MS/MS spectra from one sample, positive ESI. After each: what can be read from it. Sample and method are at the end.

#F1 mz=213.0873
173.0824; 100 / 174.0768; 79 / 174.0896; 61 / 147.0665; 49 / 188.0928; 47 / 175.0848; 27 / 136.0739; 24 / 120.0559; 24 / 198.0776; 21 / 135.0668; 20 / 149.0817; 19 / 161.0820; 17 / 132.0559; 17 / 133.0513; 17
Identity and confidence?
By mass alone: 161.0820 C7H13O4+, 149.0817 C6H13O4+, 147.0665 C6H11O4+. It comes off at 13.4 min.

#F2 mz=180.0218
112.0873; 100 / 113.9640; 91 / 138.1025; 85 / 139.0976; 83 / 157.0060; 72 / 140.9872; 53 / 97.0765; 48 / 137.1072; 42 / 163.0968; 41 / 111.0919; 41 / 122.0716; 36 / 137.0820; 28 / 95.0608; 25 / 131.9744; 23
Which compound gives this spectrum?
No confident match or formula. It comes off at 14.1 min.

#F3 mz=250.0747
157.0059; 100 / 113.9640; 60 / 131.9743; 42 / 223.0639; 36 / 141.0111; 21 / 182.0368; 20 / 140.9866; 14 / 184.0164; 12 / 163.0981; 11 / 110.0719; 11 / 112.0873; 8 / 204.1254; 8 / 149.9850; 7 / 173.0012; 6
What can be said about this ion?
Likely iron adduct ion: FeC9H19N2ONa+. It comes off at 14.1 min.

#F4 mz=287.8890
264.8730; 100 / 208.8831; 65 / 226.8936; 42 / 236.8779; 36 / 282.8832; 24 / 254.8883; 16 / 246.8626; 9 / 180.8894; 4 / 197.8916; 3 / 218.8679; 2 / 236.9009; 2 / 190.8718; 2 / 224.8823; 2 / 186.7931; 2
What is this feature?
Likely inorganic or metal-containing ion. It comes off at 14.3 min.

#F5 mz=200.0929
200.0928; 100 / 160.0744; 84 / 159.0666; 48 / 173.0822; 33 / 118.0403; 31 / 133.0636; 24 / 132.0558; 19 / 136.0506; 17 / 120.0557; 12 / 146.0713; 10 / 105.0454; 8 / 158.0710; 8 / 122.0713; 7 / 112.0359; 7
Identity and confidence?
Mass differences fit HCN to 173.0822. By mass alone: 173.0822 C8H13O4+, 159.0666 C7H11O4+, 105.0454 C6H5N2+. Formula candidates: C9H14NO4+ (29% of fragment height). It comes off at 13.1 min.

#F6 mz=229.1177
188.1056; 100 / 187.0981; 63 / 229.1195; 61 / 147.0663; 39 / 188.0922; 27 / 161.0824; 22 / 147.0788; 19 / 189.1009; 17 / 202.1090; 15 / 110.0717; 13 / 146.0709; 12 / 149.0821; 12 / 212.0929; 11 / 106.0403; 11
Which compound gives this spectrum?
By mass alone: 161.0824 C7H13O4+, 149.0821 C6H13O4+, 147.0663 C6H11O4+, 110.0717 C5H8N3+, 106.0403 C5H4N3+. It comes off at 13.2 min.

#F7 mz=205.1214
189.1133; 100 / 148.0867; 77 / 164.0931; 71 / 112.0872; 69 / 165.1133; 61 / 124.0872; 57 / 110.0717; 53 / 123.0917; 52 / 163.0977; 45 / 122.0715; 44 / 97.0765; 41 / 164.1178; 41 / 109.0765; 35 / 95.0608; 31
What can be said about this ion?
By mass alone: 164.0931 C6H14NO4+, 163.0977 C7H15O4+, 110.0717 C5H8N3+, 97.0765 C5H9N2+. Possible markers: 110.0717 (histidine immonium). It comes off at 13.6 min.

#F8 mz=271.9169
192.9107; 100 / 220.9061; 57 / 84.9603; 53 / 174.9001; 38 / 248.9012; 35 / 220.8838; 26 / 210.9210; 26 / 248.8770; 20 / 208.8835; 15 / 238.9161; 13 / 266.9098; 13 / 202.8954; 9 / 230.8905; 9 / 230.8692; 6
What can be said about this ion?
Likely inorganic or metal-containing ion. It comes off at 14.3 min.

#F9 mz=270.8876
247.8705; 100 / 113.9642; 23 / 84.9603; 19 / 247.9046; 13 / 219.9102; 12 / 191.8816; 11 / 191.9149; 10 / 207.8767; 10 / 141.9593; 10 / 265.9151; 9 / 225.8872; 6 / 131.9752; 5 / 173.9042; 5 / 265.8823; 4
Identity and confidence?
Likely inorganic or metal-containing ion. It comes off at 14.2 min.

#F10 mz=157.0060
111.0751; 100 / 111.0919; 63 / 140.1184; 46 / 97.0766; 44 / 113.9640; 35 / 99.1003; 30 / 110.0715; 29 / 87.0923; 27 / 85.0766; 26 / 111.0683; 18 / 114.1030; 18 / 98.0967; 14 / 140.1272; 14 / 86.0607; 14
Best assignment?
Unassigned. It comes off at 13.2 min.

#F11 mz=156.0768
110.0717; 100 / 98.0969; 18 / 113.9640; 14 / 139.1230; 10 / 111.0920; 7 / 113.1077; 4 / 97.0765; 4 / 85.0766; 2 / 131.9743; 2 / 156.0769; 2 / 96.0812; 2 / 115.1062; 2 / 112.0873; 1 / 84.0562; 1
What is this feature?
Mass differences fit CH2O2 to 110.0717. By mass alone: 110.0717 C5H8N3+. Possible markers: 110.0717 (histidine immonium). It comes off at 13.8 min.

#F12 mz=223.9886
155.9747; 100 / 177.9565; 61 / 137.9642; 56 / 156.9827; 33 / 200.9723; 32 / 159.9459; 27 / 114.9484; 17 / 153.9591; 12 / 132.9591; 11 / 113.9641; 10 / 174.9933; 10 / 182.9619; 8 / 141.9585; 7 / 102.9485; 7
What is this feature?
Likely inorganic or metal-containing ion. It comes off at 14.3 min.

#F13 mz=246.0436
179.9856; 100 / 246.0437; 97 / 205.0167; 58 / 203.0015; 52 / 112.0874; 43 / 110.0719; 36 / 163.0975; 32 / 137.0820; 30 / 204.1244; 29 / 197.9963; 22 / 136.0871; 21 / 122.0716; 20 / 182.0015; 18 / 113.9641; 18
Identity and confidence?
Not annotated. It comes off at 13.3 min.

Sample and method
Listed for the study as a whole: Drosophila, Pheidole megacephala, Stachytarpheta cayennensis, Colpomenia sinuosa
Mass spectrometer: Q Exactive
Method: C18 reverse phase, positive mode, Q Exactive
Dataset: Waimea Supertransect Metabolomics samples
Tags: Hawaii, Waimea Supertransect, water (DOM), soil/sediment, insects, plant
